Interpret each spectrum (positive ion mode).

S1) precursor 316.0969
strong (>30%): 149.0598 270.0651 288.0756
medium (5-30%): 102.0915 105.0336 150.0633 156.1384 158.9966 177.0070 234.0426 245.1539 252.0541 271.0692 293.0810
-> Low-mass fragments fit 102.0915 C5H12NO+. Retention time: 189 s.

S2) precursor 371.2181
strong (>30%): 97.1012 [C7H13+] 128.1070 [C7H14NO+] 141.0659 [C6H9N2O2+]
medium (5-30%): 55.0546 [C4H7+] 69.0700 [C5H9+] 86.0964 [C5H12N+] 115.0866 [C5H11N2O+] 123.0805 [C8H11O+] 141.0909 [C8H13O2+] 142.0862 [C7H12NO2+] 165.1274 [C11H17O+] 282.1700 [C15H24NO4+ loss of C3H7NO2] 335.1964 [C18H27N2O4+ loss of 2 H2O] 371.2178 [C18H31N2O6+ (precursor)]
-> Best ion formula, uncertain: C18H31N2O6+. This ion alone may not settle the call. Retention time: 189 s.

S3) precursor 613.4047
strong (>30%): 116.1071 [C6H14NO+] 613.4052 [C32H57N2O9+ (precursor)]
medium (5-30%): 84.0808 [C5H10N+] 123.1169 [C9H15+] 142.1228 [C8H16NO+] 216.1232 [C10H18NO4+] 298.2014 [C16H28NO4+]
weak (<5%): 81.0700 [C6H9+] 117.1104 159.0654 166.1590 198.1854 202.1076 399.2856
-> Ion C32H57N2O9+, likely [M+H]+ of C32H56N2O9; structure open. Retention time: 189 s.

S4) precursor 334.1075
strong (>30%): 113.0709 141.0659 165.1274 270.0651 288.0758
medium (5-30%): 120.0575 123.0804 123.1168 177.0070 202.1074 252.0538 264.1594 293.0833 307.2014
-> Reads as metal adduct ion. Retention time: 190 s.

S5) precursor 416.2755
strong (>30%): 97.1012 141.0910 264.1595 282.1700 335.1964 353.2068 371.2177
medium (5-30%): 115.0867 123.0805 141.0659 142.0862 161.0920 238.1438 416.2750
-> Candidate ion formulas, none certain: C20H38N3O6+ (score 0.53, explains 95%). Top candidate: [M+H]+ of C20H37N3O6. Assuming C20H38N3O6+: main product ions: 371.2177 C18H31N2O6+, 353.2068 C18H29N2O5+, 335.1964 C18H27N2O4+, 282.1700 C15H24NO4+, 238.1438 C13H20NO3+, 161.0920 C6H13N2O3+, 142.0862 C7H12NO2+, 141.0910 C8H13O2+, 141.0659 C6H9N2O2+, 123.0805 C8H11O+, 115.0867 C5H11N2O+, 97.1012 C7H13+. Neutral losses: C2H7N to 371.2177. Retention time: 191 s.

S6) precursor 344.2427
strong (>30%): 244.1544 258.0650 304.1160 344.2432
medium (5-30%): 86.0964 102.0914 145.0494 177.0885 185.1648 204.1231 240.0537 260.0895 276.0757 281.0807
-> The ion is C18H34NO5+. A better scan would help confirm this. Much of the strong signal is not assigned to this ion. Retention time: 192 s.

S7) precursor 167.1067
strong (>30%): 79.0543 [C6H7+ loss of C4H8O2] 93.0699 [C7H9+ loss of C3H6O2] 121.1012 [C9H13+ loss of CH2O2] 125.0598 [C7H9O2+ loss of C3H6] 149.0598 167.1065 [C10H15O2+ (precursor)]
medium (5-30%): 81.0699 [C6H9+ loss of C4H6O2] 83.0491 [C5H7O+ loss of C5H8O] 84.9597 97.0648 [C6H9O+ loss of C4H6O] 123.0805 [C8H11O+ loss of C2H4O] 124.0758 139.0755 [C8H11O2+ loss of C2H4] 149.0960 [C10H13O+ loss of H2O]
-> The ion is C10H15O2+. Retention time: 192 s.

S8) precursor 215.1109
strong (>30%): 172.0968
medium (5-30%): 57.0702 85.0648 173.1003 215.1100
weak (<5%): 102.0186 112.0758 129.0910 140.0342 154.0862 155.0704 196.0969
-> The ion is C10H16NO4+. What was isolated is the M+1 isotope of that ion. Retention time: 192 s.

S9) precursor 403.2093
strong (>30%): 245.1512 [C14H22NaO2+] 403.2089 [C21H32NaO6+ (precursor)]
medium (5-30%): 263.1619 [C14H24NaO3+] 385.1985 [C21H30NaO5+ loss of H2O]
weak (<5%): 163.0365 [C7H8NaO3+] 246.1546 261.0762 264.1646 339.1930 [C20H28NaO3+ loss of CH2O2 + H2O] 357.2039 386.2019
-> Ion C21H32NaO6+, likely [M+Na]+ of C21H32O6; structure open. Retention time: 193 s.

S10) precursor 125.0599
strong (>30%): 79.0543 [C6H7+ loss of CH2O2] 83.0492 [C5H7O+ loss of C2H2O] 107.0492 [C7H7O+ loss of H2O] 125.0598 [C7H9O2+ (precursor)]
medium (5-30%): 55.0182 [C3H3O+ loss of C4H6O] 55.0546 [C4H7+ loss of C3H2O2] 69.0700 [C5H9+ loss of C2O2] 71.0128 [C3H3O2+ loss of C4H6] 80.0495 81.0700 [C6H9+ loss of CO2] 96.0444 97.0285 [C5H5O2+ loss of C2H4] 97.0649 [C6H9O+ loss of CO] 108.0445
-> Ion C7H9O2+, likely [M+H]+ of C7H8O2; structure open. Retention time: 194 s.

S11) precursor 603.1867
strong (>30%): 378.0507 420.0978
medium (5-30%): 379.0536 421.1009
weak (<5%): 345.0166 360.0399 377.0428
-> Best ion formula, uncertain: C28H34NaO13+. What was isolated is the M+2 isotope of that ion. Retention time: 194 s.

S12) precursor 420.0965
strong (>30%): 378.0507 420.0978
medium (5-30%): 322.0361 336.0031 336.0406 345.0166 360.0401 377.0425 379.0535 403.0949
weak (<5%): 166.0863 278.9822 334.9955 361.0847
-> Probably not a sample metabolite as such: iron adduct ion, FeC18H24N2O6+. Retention time: 195 s.

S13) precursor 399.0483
strong (>30%): 339.0272 [C13H14Cl2N2NaO3+ loss of C2H4O2] 399.0483 [C15H18Cl2N2NaO5+ (precursor)]
weak (<5%): 144.0656 [C6H10NO3+] 263.0584 299.1008 303.0291 [C12H13Cl2N2O3+ loss of C3H5NaO2] 311.1610 340.0304
-> Ion C15H18Cl2N2NaO5+, likely [M+Na]+ of C15H18Cl2N2O5; structure open. This ion alone may not settle the call. Retention time: 196 s.

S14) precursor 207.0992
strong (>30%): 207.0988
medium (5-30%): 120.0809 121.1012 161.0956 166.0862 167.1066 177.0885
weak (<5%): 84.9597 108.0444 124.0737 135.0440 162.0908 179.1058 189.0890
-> Neutral losses: H2O to 189.0890, CH2O to 177.0885. Low-mass fragments fit 121.1012 C9H13+. Retention time: 196 s.

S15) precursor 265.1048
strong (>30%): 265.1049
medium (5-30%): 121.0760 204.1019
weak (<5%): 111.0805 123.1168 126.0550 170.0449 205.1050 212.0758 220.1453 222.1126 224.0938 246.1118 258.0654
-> Best ion formula, uncertain: C12H18NaO5+. This ion alone may not settle the call. Retention time: 197 s.

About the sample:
Source: Alternaria
Acquired on: Q Exactive
Study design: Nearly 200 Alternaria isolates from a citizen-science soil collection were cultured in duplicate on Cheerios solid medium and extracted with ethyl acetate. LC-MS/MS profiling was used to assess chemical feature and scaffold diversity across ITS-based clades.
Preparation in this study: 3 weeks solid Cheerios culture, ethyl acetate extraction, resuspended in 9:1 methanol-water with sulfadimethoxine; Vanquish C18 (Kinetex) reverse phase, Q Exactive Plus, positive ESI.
Material: fungal culture extract
Method: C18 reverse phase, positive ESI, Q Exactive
Time: 3 weeks
Extract: ethyl acetate
Title: Chemical and Genetic Fungal Diversity
